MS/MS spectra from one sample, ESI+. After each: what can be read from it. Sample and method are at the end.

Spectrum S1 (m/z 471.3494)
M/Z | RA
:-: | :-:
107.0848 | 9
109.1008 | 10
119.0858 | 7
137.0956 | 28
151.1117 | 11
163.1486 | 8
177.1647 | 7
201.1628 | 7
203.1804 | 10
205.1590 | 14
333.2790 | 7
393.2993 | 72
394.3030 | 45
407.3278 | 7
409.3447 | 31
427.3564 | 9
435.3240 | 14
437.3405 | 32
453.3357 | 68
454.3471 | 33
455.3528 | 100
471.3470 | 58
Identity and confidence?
Ion C30H47O4+, likely [M+H]+ of C30H46O4; structure open. It comes off at 11.1 min.

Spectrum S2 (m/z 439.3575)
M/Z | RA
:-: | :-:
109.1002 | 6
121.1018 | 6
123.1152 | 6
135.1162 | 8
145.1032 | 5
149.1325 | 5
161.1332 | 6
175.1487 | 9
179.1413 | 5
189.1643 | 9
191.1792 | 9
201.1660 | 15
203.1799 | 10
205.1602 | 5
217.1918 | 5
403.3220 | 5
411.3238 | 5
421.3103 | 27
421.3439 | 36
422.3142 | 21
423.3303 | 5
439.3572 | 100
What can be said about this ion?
The ion is C30H47O2+. This scan alone may not settle the call. It comes off at 11.2 min.

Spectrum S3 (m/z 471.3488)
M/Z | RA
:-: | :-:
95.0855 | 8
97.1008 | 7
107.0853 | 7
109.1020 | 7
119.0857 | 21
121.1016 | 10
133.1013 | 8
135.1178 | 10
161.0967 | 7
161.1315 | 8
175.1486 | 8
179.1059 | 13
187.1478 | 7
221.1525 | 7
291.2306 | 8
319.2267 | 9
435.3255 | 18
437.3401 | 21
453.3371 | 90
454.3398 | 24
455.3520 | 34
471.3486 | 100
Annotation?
Mass differences fit H2O to 453.3371. Ion C30H47O4+, likely [M+H]+ of C30H46O4; structure open. It comes off at 10.4 min.

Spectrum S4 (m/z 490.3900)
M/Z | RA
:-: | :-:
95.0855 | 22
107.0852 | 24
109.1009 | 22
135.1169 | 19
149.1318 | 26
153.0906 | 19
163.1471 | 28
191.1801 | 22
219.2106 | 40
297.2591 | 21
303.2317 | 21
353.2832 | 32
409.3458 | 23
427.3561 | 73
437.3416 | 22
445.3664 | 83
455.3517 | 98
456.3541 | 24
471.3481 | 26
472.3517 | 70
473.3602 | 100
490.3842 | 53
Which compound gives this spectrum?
Mass differences fit H2O + NH3 to 455.3517. Small ions: 107.0852 C8H11+, 95.0855 C7H11+. No formula scored well. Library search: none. It comes off at 10.5 min.

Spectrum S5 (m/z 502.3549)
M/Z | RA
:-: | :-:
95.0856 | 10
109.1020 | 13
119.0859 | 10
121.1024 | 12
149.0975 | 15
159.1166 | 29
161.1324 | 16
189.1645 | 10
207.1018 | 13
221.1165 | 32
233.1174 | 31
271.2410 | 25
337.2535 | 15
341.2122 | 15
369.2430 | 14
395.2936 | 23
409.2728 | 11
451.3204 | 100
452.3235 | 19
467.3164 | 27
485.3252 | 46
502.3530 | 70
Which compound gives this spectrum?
Mass differences fit H2O + NH3 to 467.3164. Ion C30H48NO5+, likely [M+NH4]+ of C30H44O5; structure open. It comes off at 10.5 min.

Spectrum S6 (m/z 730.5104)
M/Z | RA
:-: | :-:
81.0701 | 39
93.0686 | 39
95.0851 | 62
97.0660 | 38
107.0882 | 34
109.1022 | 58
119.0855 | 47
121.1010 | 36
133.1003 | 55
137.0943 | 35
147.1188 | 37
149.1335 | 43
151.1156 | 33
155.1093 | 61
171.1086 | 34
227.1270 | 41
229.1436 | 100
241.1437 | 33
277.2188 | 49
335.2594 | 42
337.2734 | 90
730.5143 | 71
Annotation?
Small ions: 119.0855 C9H11+, 109.1022 C8H13+, 81.0701 C6H9+. No formula scored well. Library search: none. It comes off at 10.8 min.

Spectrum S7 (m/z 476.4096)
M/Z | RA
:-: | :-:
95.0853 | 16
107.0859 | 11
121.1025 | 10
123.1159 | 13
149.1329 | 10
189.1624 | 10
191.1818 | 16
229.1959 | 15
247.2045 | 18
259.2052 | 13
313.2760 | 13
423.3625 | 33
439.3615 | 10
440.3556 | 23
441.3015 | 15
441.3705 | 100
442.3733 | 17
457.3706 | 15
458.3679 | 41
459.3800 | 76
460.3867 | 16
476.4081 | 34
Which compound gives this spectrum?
The ion is C30H54NO3+. This scan alone may not settle the call. It comes off at 10.9 min.

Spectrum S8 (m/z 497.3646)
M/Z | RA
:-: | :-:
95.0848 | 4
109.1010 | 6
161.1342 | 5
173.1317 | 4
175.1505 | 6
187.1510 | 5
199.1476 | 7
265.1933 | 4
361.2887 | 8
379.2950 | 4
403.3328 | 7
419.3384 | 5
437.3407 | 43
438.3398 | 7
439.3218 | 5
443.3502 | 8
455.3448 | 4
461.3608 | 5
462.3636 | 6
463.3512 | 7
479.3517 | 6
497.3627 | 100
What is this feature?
The ion is C32H49O4+. This scan alone may not settle the call. It comes off at 10.9 min.

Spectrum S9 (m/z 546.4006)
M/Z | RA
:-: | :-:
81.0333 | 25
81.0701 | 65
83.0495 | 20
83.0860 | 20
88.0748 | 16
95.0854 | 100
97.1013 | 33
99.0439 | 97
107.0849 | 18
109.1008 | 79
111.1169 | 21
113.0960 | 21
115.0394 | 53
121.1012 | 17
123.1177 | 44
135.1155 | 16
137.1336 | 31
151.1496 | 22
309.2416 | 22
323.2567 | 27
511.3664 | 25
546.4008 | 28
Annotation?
Mass differences fit H2O + NH3 to 511.3664. Ion formula probably C29H56NO8+. This scan alone may not settle the call. It comes off at 11.4 min.

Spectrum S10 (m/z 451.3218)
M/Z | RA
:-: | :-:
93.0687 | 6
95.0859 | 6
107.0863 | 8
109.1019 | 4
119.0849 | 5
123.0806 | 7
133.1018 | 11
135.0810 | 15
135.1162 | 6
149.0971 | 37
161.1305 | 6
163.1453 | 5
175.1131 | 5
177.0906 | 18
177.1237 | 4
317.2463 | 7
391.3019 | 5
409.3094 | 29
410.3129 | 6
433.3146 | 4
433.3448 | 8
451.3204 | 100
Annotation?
Mass differences fit C2H4O2 to 391.3019. Small ions: 149.0971 C10H13O+, 107.0863 C8H11+, 95.0859 C7H11+. No formula scored well. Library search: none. It comes off at 11.2 min.

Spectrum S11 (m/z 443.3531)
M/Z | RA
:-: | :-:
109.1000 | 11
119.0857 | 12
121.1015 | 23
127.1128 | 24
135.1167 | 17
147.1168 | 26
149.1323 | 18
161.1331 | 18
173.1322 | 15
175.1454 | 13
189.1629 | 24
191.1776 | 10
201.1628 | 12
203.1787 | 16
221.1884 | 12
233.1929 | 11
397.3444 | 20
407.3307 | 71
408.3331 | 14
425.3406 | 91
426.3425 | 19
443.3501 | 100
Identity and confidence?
Mass differences fit 2 H2O to 407.3307. Small ions: 127.1128 C8H15O+, 119.0857 C9H11+. No formula scored well. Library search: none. It comes off at 10.4 min.

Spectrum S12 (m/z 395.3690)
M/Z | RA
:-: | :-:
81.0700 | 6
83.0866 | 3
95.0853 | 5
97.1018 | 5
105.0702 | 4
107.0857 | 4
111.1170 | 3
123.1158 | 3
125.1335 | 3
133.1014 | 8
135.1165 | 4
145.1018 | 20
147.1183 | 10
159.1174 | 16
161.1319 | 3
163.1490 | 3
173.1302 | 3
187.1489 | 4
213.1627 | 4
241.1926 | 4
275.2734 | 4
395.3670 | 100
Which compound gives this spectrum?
Ion formula probably C29H47+. It comes off at 11.2 min.
Structure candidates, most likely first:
- Ikshusterol, CCC(CCC(C)C1CCC2C3C(O)C=C4CC(O)CCC4(C)C3CCC12C)C(C)C as [M+H-2H2O]+ 0.19
- Stigmast-4-ene-3,6-diol, CCC(CCC(C)C1CCC2C3CC(O)C4=CC(O)CCC4(C)C3CCC12C)C(C)C as [M+H-2H2O]+ 0.04
- CCC(CCC(C)C1CCC2C3C=CC4=CC=CCC4(C)C3CCC12C)C(C)C as [M+H]+ 0.04
- other 0.73

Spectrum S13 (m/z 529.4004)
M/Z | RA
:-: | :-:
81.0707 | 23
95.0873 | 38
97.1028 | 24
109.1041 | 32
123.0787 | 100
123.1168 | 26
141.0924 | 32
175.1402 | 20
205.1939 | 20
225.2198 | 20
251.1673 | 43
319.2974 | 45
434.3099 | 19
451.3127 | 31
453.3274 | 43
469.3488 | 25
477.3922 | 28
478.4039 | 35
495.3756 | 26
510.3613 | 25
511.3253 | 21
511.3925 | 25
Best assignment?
Mass differences fit H2O to 511.3925. The ion is C32H53N2O4+. Another ion of the same compound would help confirm this. It comes off at 10.5 min.

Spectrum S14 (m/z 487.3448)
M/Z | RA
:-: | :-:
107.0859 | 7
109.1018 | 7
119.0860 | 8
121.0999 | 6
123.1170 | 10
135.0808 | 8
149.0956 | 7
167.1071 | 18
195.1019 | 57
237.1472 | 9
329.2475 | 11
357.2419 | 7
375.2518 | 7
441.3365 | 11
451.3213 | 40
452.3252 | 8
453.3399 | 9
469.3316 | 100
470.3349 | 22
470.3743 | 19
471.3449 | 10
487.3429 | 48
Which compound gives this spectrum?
Ion C30H47O5+, likely [M+H]+ of C30H46O5; structure open. It comes off at 10.7 min.

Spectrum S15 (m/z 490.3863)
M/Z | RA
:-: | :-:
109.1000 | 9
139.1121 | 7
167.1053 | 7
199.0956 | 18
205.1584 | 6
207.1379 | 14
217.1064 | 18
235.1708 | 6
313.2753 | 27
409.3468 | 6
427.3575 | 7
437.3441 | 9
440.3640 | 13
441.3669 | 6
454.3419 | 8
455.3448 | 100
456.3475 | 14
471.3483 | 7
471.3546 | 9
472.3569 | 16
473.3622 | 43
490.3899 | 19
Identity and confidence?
Mass differences fit NH3 to 473.3622. Ion formula probably C30H52NO4+. This scan alone may not settle the call. It comes off at 11.4 min.

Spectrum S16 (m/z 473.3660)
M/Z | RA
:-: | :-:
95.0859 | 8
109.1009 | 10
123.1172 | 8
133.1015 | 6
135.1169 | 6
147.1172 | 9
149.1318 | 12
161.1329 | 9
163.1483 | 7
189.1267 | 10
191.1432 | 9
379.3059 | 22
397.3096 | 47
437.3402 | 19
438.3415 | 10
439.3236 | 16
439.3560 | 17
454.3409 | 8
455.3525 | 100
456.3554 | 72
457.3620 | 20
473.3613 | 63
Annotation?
Ion C30H49O4+, likely [M+H]+ of C30H48O4; structure open. This scan alone may not settle the call. It comes off at 10.6 min.
Structure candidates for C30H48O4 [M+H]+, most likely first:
- Wilfolic acid C, CC1C(=O)C(O)CC2C1(C)CCC1C2(C)CCC2(C)C3CC(C)(C(=O)O)CCC3(C)CCC12C 0.14
- other 0.86

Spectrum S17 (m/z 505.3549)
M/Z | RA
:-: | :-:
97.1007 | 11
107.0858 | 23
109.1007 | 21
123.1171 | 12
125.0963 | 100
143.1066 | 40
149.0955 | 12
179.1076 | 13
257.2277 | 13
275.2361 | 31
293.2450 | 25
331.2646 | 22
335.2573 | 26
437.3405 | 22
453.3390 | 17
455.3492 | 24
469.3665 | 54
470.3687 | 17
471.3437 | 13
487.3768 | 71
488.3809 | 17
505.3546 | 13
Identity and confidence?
Ion formula probably C30H49O6+. It comes off at 11.0 min.

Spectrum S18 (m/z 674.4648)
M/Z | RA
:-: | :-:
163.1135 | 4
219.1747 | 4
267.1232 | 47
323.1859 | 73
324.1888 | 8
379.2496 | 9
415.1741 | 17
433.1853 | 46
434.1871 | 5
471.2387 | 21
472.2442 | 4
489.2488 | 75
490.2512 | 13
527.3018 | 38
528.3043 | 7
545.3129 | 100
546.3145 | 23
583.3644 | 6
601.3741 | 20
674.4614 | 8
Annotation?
[M+NH4]+ of C39H60O8; a weak lead is CC(C)(C)c1cc(CCC(=O)OCC(CO)(CO)COC(=O)CCc2cc(C(C)(C)C)c(O)c(C(C)(C)C)c2)cc(C(C)(C)C)c1O or something close to it. Class: Benzene and substituted derivatives. It comes off at 11.3 min.
Structure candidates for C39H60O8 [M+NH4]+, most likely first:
- CC(C)(C)c1cc(CCC(=O)OCC(CO)(CO)COC(=O)CCc2cc(C(C)(C)C)c(O)c(C(C)(C)C)c2)cc(C(C)(C)C)c1O 0.43
- other 0.57

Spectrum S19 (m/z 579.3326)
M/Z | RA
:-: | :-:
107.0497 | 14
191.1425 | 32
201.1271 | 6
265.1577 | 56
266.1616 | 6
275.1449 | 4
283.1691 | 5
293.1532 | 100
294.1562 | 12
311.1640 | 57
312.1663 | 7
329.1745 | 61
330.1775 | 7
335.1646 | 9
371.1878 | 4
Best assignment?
Ion formula probably C35H47O7+. It comes off at 10.6 min.

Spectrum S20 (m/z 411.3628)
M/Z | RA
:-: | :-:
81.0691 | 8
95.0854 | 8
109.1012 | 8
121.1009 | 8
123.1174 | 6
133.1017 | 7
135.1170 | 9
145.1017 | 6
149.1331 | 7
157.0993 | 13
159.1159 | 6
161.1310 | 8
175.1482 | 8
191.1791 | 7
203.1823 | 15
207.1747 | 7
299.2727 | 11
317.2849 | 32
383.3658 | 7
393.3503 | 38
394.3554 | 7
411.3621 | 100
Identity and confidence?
The ion is C29H47O+. It comes off at 11.2 min.

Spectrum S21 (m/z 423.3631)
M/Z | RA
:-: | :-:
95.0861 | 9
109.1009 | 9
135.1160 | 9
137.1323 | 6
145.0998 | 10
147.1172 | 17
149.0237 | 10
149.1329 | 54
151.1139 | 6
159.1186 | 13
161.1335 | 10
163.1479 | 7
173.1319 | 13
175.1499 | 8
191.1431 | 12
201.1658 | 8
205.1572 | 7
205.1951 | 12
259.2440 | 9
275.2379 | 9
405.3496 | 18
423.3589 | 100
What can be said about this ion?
Small ions: 109.1009 C8H13+, 95.0861 C7H11+. No formula scored well. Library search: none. It comes off at 10.6 min.

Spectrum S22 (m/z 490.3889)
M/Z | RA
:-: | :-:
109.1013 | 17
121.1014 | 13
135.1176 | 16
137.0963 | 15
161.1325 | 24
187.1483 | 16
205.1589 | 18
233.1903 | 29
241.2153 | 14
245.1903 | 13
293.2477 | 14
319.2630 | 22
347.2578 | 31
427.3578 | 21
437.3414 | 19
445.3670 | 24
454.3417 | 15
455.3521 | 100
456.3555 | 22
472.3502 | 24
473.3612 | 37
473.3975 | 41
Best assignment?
Mass differences fit NH3 to 473.3612, H2O + NH3 to 455.3521, CH3NO to 445.3670. Ion formula probably C30H52NO4+. It comes off at 11.0 min.

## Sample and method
Source given for the study: eudicotyledons
Acquired on: Maxis II q-TOF
Preparation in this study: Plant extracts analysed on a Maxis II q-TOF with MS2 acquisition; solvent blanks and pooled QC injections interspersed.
Title: Various plant parts
